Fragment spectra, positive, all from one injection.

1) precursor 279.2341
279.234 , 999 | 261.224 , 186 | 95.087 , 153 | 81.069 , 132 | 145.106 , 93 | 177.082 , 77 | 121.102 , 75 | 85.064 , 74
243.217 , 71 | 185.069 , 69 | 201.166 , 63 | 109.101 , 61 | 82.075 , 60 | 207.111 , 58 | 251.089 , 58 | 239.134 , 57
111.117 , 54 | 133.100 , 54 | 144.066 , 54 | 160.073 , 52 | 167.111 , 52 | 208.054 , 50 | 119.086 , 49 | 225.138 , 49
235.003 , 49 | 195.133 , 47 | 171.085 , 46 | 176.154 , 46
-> Best ion formula, uncertain: C18H31O2+. It comes off at 6.2 min.

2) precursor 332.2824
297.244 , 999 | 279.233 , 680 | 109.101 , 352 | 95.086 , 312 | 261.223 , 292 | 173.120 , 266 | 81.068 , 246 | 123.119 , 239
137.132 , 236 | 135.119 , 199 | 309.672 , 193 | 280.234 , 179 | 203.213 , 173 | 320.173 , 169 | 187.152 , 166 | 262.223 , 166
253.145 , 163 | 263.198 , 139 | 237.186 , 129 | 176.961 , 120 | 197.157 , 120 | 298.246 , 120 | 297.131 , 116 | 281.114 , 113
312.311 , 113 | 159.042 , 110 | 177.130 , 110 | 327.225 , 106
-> The ion is C18H38NO4+. This scan alone may not settle the call. It comes off at 6.2 min.

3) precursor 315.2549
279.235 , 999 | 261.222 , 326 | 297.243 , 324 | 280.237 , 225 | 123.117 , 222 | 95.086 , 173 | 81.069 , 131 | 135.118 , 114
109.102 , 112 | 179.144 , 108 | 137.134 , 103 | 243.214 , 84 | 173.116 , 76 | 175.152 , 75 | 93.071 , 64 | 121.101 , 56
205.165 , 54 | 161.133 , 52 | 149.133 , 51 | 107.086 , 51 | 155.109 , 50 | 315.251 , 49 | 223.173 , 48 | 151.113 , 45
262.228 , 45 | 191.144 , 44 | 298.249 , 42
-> The ion is C18H35O4+. It comes off at 6.2 min.

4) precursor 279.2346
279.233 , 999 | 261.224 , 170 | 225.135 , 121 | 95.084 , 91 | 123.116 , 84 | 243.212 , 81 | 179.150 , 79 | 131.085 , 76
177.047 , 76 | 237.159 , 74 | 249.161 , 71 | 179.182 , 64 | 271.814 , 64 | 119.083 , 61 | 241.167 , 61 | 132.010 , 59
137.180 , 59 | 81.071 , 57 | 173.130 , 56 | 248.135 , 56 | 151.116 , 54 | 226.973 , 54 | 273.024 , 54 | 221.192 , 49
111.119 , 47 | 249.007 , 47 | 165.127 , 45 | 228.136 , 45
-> The ion is C18H31O2+. This scan alone may not settle the call. It comes off at 6.2 min.

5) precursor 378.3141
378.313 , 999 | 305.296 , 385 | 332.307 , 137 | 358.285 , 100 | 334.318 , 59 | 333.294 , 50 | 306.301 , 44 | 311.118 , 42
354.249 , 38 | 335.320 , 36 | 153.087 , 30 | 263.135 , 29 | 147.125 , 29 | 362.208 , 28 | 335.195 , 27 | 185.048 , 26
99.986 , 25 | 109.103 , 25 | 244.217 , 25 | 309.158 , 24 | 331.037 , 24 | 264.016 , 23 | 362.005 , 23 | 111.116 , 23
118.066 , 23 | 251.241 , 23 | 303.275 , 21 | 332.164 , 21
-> Best ion formula, uncertain: C22H40N3O2+. This scan alone may not settle the call. Estimated probability 0.77. It comes off at 6.2 min.
Peak assignments: 111.116 C8H15+; 118.066 C8H8N+; 305.296 C20H37N2+ loss of C2H3NO2; 332.307 C21H38N3+ loss of CH2O2; 334.318 C21H40N3+ loss of CO2; 378.313 C22H40N3O2+ (precursor)

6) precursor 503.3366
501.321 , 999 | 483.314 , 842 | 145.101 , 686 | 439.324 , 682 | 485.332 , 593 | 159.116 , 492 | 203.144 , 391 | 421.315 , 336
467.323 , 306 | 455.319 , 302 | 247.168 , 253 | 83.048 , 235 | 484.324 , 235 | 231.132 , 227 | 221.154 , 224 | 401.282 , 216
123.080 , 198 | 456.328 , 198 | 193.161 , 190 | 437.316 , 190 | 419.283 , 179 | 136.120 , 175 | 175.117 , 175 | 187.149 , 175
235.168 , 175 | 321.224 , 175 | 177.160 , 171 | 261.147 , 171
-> The ion is C30H47O6+. It comes off at 6.2 min.

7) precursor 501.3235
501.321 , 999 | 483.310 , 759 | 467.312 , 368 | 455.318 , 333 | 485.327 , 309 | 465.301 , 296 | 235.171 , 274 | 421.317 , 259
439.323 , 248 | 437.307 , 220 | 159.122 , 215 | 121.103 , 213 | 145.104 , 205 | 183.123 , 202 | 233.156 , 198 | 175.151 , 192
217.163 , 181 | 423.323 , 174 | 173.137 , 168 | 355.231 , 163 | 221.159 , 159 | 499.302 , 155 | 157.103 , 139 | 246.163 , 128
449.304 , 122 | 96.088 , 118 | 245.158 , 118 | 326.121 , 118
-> Best ion formula, uncertain: C30H45O6+. It comes off at 6.2 min.

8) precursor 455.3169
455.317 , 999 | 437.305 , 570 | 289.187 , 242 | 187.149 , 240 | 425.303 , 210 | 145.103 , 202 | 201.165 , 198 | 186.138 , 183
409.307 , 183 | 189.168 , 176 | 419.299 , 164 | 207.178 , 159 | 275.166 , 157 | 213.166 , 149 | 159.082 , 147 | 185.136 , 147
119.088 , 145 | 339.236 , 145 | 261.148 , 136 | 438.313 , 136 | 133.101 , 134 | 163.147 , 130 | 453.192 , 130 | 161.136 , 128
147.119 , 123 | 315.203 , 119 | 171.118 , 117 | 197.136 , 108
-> Best ion formula, uncertain: C29H43O4+. Estimated probability 0.59. It comes off at 6.2 min.
Peak assignments: 133.101 C10H13+; 145.103 C11H13+; 159.082 C11H11O+; 163.147 C12H19+; 171.118 C13H15+; 187.149 C14H19+; 201.165 C15H21+; 261.148 C16H21O3+ loss of C13H22O; 275.166 C17H23O3+ loss of C12H20O; 409.307 C28H41O2+ loss of CH2O2; 425.303 C28H41O3+ loss of CH2O; 437.305 C29H41O3+ loss of H2O; 455.317 C29H43O4+ (precursor)

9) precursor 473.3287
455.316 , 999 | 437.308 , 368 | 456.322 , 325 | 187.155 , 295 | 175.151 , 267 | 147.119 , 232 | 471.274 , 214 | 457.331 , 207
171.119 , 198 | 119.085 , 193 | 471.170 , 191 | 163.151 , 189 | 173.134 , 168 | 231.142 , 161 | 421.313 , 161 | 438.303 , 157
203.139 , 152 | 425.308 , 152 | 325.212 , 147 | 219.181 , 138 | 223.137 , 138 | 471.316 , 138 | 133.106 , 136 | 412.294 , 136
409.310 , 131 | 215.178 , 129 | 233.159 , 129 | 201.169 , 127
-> Best ion formula, uncertain: C29H45O5+. Some main peaks are unassigned, so the spectrum may be mixed. It comes off at 6.2 min.

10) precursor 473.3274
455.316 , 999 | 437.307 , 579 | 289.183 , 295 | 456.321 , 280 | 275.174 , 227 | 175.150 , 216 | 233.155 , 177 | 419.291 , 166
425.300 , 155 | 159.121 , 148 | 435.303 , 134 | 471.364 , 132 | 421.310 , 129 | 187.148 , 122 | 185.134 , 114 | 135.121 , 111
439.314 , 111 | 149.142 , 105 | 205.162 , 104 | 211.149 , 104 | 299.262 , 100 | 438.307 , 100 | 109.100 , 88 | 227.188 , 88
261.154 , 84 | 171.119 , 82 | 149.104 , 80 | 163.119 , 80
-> Best ion formula, uncertain: C29H45O5+. Estimated probability 0.80. It comes off at 6.2 min.
Peak assignments: 109.100 C8H13+; 185.134 C14H17+; 187.148 C14H19+; 211.149 C16H19+; 233.155 C15H21O2+; 289.183 C18H25O3+ loss of C11H20O2; 419.291 C29H39O2+ loss of 3 H2O; 425.300 C28H41O3+ loss of CH4O2; 437.307 C29H41O3+ loss of 2 H2O; 455.316 C29H43O4+ loss of H2O

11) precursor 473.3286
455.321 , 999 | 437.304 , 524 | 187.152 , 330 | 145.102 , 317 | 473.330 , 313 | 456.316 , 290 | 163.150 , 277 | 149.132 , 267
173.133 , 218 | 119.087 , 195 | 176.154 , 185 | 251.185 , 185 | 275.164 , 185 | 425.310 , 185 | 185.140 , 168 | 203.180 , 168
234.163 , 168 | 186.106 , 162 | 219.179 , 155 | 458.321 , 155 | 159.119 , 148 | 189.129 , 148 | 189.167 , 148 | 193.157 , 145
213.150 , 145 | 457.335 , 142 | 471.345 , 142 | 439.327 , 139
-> Best ion formula, uncertain: C29H45O5+. This scan alone may not settle the call. It comes off at 6.3 min.

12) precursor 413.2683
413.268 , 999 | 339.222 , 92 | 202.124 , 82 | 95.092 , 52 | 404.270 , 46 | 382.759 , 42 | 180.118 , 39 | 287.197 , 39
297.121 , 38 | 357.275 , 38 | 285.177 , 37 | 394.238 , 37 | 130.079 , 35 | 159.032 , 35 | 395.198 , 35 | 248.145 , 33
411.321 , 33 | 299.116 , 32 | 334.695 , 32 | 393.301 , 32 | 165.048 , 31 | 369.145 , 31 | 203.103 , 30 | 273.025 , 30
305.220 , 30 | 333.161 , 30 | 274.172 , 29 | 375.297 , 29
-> Best ion formula, uncertain: C24H38NaO4+. This scan alone may not settle the call. It comes off at 6.3 min.

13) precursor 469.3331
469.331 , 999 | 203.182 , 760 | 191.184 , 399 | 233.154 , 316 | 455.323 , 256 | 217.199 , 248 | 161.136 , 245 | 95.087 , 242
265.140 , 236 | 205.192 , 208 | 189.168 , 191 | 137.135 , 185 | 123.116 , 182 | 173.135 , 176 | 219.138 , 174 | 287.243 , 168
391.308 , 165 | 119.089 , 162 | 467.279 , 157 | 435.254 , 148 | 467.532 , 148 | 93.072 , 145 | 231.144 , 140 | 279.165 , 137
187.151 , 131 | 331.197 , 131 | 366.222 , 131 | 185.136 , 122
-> The ion is C30H45O4+. This scan alone may not settle the call. Some main peaks are unassigned, so the spectrum may be mixed. It comes off at 6.3 min.

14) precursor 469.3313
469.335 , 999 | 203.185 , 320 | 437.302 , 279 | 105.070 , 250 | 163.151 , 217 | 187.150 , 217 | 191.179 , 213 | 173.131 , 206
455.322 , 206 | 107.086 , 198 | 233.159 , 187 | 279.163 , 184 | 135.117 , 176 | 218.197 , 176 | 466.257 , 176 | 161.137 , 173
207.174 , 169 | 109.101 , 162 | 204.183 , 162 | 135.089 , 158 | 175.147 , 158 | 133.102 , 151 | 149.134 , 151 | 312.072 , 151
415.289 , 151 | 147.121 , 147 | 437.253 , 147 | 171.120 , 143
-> Best ion formula, uncertain: C30H45O4+. Some main peaks are unassigned, so the spectrum may be mixed. It comes off at 6.3 min.

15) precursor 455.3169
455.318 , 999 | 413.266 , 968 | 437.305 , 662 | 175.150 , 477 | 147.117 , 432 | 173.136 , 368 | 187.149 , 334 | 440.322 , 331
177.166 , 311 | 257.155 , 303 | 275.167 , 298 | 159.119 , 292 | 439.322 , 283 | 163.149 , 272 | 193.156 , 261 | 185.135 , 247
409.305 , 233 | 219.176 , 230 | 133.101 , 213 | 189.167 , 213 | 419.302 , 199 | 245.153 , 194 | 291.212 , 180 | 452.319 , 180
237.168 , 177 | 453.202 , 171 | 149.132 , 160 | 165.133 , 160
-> Best ion formula, uncertain: C29H43O4+. Estimated probability 0.78. It comes off at 6.3 min.
Peak assignments: 133.101 C10H13+; 147.117 C11H15+; 149.132 C11H17+; 163.149 C12H19+; 187.149 C14H19+; 219.176 C15H23O+; 245.153 C16H21O2+; 257.155 C17H21O2+ loss of C12H22O2; 291.212 C22H27+ loss of C7H16O4; 409.305 C28H41O2+ loss of CH2O2; 413.266 C26H37O4+ loss of C3H6; 437.305 C29H41O3+ loss of H2O; 455.318 C29H43O4+ (precursor)

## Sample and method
Source: Mus musculus
Mass spectrometer: maXis
Preparation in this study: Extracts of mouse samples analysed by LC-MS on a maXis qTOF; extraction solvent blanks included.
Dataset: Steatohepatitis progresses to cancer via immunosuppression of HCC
